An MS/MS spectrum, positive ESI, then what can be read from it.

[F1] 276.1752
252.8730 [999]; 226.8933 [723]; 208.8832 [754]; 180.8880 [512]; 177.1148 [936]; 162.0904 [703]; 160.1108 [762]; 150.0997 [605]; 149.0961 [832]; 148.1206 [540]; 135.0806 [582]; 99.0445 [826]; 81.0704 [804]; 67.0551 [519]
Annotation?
Ion formula probably C20H22N+. This spectrum alone may not be enough to confirm it. tR 3.8 min.

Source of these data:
Source given for the study: chemicals
MS platform: Q Exactive Plus
Study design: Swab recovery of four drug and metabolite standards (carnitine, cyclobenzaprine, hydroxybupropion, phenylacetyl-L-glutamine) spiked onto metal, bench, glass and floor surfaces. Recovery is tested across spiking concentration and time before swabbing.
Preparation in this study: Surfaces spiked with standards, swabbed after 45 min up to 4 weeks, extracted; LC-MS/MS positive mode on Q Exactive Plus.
Material: carnitine
Setting: Floor surface
Dose: 1 uM
Time: 45 min
Project: Swabbing Project Massive Documents data
Repository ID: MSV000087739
